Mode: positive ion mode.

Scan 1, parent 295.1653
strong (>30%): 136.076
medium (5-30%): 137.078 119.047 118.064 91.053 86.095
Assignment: Ion C15H23N2O4+, likely [M+H]+ of C15H22N2O4; structure open. A better scan would help confirm this. Confidence 0.78. Elutes at 181 s.
Peak assignments: 136.076 C8H10NO+; 118.064 C8H8N+; 91.053 C7H7+

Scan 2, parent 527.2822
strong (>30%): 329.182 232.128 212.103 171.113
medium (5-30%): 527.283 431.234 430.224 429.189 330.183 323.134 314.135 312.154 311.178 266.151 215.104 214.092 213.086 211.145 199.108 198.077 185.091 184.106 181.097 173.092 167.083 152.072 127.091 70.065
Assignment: Ion C23H39N6O8+, likely [M+H]+ of C23H38N6O8; structure open. A better scan would help confirm this. Confidence 0.75. Elutes at 182 s.
Peak assignments: 527.283 C23H39N6O8+ (precursor); 329.182 C14H25N4O5+; 323.134 C14H19N4O5+; 314.135 C13H20N3O6+; 266.151 C15H22O4+•; 215.104 C10H11N6+; 213.086 C9H13N2O4+; 212.103 C9H14N3O3+; 211.145 C11H19N2O2+; 199.108 C9H15N2O3+; 198.077 C10H8N5+; 185.091 C8H13N2O3+; 184.106 C6H12N6O+•; 181.097 C9H13N2O2+; 173.092 C7H13N2O3+; 171.113 C8H15N2O2+; 70.065 C4H8N+
Possible structures for C23H38N6O8 [M+H]+ (probability): CC(C)C(N)C(=O)N1CCCC1C(=O)NC(C(=O)N1CCCC1C(=O)NC(CC(N)=O)C(=O)O)C(C)O (in silico) 14%; not listed 86%

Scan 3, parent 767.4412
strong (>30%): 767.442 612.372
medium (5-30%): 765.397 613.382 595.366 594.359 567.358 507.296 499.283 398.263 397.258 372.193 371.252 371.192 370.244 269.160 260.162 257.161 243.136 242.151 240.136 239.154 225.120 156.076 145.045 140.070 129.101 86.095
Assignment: Ion C34H59N10O10+, likely [2M+H]+ of C17H29N5O5; structure open. Another ion of the same compound would help confirm this. Confidence 0.75. Elutes at 194 s.
Peak assignments: 767.442 C34H59N10O10+ (precursor); 269.160 C12H21N4O3+; 260.162 C12H18N7+; 257.161 C11H21N4O3+; 243.136 C14H17N3O+•; 239.154 C16H19N2+; 156.076 C6H10N3O2+; 140.070 C7H10NO2+

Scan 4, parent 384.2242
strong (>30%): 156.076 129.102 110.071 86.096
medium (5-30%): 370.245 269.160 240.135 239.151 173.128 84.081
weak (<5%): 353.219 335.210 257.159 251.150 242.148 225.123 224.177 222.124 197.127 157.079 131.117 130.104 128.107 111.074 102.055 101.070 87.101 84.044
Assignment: Ion C17H30N5O5+, likely [M+H]+ of C17H29N5O5; structure open. Confidence 0.84. Elutes at 195 s.
Peak assignments: 269.160 C12H21N4O3+; 251.150 C12H19N4O2+; 239.151 C13H21NO3+•; 222.124 C11H16N3O2+; 197.127 C10H17N2O2+; 173.128 C8H17N2O2+; 156.076 C6H10N3O2+; 129.102 C6H13N2O+; 110.071 C5H8N3+; 101.070 C4H9N2O+; 86.096 C5H12N+; 84.081 C5H10N+; 84.044 C4H6NO+
Possible structures for C17H29N5O5 [M+H]+ (probability): CC(C)CC(NC(=O)C(N)C(C)CO)C(=O)NC(Cc1cnc[nH]1)C(=O)O (in silico) 14%; CCC(C)C(NC(=O)C(N)C(C)CO)C(=O)NC(Cc1cnc[nH]1)C(=O)O (in silico) 4%; not listed 82%

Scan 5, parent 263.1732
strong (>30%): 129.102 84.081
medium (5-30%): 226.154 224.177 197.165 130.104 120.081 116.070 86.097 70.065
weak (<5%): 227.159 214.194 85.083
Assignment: Fragments with one fitting formula: 116.070 C5H10NO2+, 86.097 C5H12N+, 84.081 C5H10N+, 70.065 C4H8N+. Often a marker: 84.081 (lysine or pipecolate immonium), 70.065 (proline immonium); isomers are possible. Elutes at 199 s.

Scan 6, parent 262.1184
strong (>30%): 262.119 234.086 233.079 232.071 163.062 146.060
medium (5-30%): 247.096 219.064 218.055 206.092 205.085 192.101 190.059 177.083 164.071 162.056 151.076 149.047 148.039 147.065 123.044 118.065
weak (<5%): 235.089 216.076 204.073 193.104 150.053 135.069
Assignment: [M+H]+ of C13H15N3O3; best candidate, uncertain: CCOc1cc(C=C2C(=O)NC(=N)N2C)ccc1O. Confidence 0.66. Elutes at 210 s.
Peak assignments: 262.119 C13H16N3O3+ (precursor); 247.096 C12H13N3O3+•; 234.086 C11H12N3O3+; 233.079 C11H11N3O3+•; 232.071 C11H10N3O3+; 218.055 C10H8N3O3+; 216.076 C11H10N3O2+; 206.092 C10H12N3O2+; 205.085 C12H13O3+; 192.101 C11H14NO2+; 164.071 C9H10NO2+; 163.062 C9H9NO2+•; 151.076 C9H11O2+; 148.039 C8H6NO2+; 146.060 C9H8NO+; 123.044 C7H7O2+; 118.065 C8H8N+
Possible structures for C13H15N3O3 [M+H]+ (probability): CCOc1cc(C=C2C(=O)NC(=N)N2C)ccc1O 66%; CCOc1cccc(C=C2C(=O)N=C(N)N2C)c1O 7%; not listed 27%

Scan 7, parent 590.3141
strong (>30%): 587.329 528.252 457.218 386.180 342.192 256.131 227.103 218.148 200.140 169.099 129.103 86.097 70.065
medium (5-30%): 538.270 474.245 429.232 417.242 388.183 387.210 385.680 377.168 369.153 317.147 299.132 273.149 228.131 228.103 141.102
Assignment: Fragments with one fitting formula: 141.102 C7H13N2O+, 129.103 C6H13N2O+, 86.097 C5H12N+, 70.065 C4H8N+. Often a marker: 86.097 (leucine or isoleucine immonium), 70.065 (proline immonium); isomers are possible. Elutes at 216 s.

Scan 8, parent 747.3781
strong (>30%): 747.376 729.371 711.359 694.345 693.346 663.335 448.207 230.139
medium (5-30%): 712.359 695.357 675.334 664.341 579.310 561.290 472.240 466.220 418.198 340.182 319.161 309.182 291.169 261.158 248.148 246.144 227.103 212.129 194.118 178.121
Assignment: Mass differences fit 3 H2O to 693.346. Elutes at 216 s.

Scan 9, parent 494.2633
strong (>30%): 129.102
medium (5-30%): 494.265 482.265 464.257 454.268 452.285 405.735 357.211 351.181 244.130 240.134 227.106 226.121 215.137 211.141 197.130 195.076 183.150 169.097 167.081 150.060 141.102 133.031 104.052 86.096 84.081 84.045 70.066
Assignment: Fragments with one fitting formula: 169.097 C8H13N2O2+, 167.081 C8H11N2O2+, 141.102 C7H13N2O+, 129.102 C6H13N2O+, 86.096 C5H12N+, 84.081 C5H10N+, 84.045 C4H6NO+. Often a marker: 86.096 (leucine or isoleucine immonium); isomers are possible. Elutes at 228 s.

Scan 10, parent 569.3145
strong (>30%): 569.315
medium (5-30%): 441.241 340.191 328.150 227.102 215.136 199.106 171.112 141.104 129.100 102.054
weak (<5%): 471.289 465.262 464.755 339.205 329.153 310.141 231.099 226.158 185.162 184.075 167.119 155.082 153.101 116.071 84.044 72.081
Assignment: Fragments with one fitting formula: 116.071 C5H10NO2+, 84.044 C4H6NO+, 72.081 C4H10N+. Elutes at 236 s.

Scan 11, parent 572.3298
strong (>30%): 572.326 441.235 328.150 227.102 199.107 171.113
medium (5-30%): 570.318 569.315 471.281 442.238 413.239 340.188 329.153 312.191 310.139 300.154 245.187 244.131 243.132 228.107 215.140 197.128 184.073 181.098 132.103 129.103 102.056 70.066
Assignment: Tentative composition C26H46N5O9+. Confidence 0.64. Elutes at 237 s.
Peak assignments: 572.326 C26H46N5O9+ (precursor); 471.281 C22H39N4O7+; 413.239 C19H33N4O6+; 340.188 C18H28O6+•; 328.150 C14H22N3O6+; 312.191 C15H26N3O4+; 310.139 C14H20N3O5+; 300.154 C13H22N3O5+; 227.102 C10H15N2O4+; 199.107 C9H15N2O3+; 197.128 C10H17N2O2+; 181.098 C9H13N2O2+; 171.113 C8H15N2O2+; 102.056 C4H8NO2+; 70.066 C4H8N+

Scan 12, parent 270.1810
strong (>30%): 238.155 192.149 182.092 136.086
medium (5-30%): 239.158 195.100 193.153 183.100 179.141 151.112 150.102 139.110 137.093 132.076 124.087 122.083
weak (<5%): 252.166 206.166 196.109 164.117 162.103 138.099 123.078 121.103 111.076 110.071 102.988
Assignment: Ion C13H24N3O3+, likely [M+H]+ of C13H23N3O3; structure open. A better scan would help confirm this. Confidence 0.78. Elutes at 239 s.
Peak assignments: 238.155 C12H20N3O2+; 192.149 C11H18N3+; 182.092 C8H12N3O2+; 151.112 C10H15O+; 150.102 C8H12N3+; 136.086 C7H10N3+; 132.076 C4H10N3O2+; 122.083 C7H10N2+•; 110.071 C5H8N3+

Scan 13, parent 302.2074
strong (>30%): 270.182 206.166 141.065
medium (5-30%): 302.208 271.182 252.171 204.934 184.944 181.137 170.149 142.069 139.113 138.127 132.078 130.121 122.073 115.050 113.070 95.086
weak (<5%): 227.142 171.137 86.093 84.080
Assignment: Ion formula C14H28N3O4+; adduct and structure open. Another ion of the same compound would help confirm this. Confidence 0.90. Elutes at 243 s.
Peak assignments: 302.208 C14H28N3O4+ (precursor); 252.171 C13H22N3O2+; 206.166 C12H20N3+; 141.065 C6H9N2O2+; 138.127 C9H16N+; 122.073 C8H10O+•; 115.050 C4H7N2O2+; 113.070 C5H9N2O+; 95.086 C7H11+; 84.080 C5H10N+

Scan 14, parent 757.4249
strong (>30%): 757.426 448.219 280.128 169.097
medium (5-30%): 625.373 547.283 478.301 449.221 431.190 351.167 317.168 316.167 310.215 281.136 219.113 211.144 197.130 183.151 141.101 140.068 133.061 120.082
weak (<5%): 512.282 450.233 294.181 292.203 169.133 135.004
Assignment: Ion C37H57N8O9+, likely [M+H]+ of C37H56N8O9; structure open. Confidence 0.76. Elutes at 251 s.
Peak assignments: 757.426 C37H57N8O9+ (precursor); 547.283 C21H39N8O9+; 512.282 C22H38N7O7+; 450.233 C21H32N5O6+; 448.219 C21H30N5O6+; 294.181 C15H24N3O3+; 281.136 C11H17N6O3+; 280.128 C13H18N3O4+; 219.113 C12H15N2O2+; 211.144 C11H19N2O2+; 169.133 C9H17N2O+; 169.097 C8H13N2O2+; 141.101 C7H13N2O+; 135.004 C2H3N2O5+; 133.061 C4H9N2O3+
Possible structures for C37H56N8O9 [M+H]+ (probability): CC(C)CC(N)C(=O)N1CCCC1C(=O)NC(C(=O)N1CCCC1C(=O)NC(C)C(=O)NC(Cc1ccccc1)C(=O)NC(CC(N)=O)C(=O)O)C(C)C 34%; not listed 66%

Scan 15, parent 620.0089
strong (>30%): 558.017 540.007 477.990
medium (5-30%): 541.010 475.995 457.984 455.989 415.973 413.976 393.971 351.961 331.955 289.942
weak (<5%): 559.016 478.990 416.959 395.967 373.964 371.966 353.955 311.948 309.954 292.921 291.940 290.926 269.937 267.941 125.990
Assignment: Reads as inorganic or metal-containing ion. Confidence 0.80. Elutes at 256 s.

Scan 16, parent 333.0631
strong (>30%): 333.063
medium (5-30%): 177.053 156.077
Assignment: Likely Sulfadimethoxine, COc1cc(NS(=O)(=O)c2ccc(N)cc2)nc(OC)n1 (C12H14N4O4S, [M+Na]+). Likely class: Benzene and substituted derivatives. Another ion of the same compound would help confirm this. Confidence 0.74. Elutes at 273 s.

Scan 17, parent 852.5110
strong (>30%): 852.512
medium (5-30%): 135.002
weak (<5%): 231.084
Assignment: Tentative composition C45H74NO14+. A better scan would help confirm this. Elutes at 283 s.

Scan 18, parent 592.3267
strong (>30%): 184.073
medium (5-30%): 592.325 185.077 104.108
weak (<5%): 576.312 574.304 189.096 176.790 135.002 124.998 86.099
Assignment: Ion C28H51NO10P+, likely [M+H]+ of C28H50NO10P; structure open. A better scan would help confirm this. Confidence 0.78. Elutes at 317 s.
Peak assignments: 592.325 C28H51NO10P+ (precursor); 104.108 C5H14NO+
Possible structures for C28H50NO10P [M+H]+ (probability): 2-(prostaglandin E2)-glycero-3-phosphocholine, CCCCCC(O)C=CC1C(O)CC(=O)C1CC=CCCCC(=O)OC(CO)COP(=O)([O-])OCC[N+](C)(C)C 18%; 2-(prostaglandin H2)-glycero-3-phosphocholine, CCCCCC(O)C=CC1C2CC(OO2)C1CC=CCCCC(=O)OC(CO)COP(=O)([O-])OCC[N+](C)(C)C 14%; not listed 68%

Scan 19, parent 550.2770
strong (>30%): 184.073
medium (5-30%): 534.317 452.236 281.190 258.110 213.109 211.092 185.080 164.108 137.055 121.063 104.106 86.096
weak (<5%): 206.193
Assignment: Fragments with one fitting formula: 104.106 C5H14NO+, 86.096 C5H12N+. Often a marker: 104.106 (choline); isomers are possible. Elutes at 329 s.

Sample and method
Source given for the study: food metagenome
Acquired on: maXis
Preparation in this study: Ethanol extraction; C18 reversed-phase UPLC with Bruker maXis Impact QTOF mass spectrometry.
Extract: ethanol
Material: food
Method: C18 RP-UPLC, Bruker maXis Impact QTOF
Study: ONR - Human Diet - QTOF
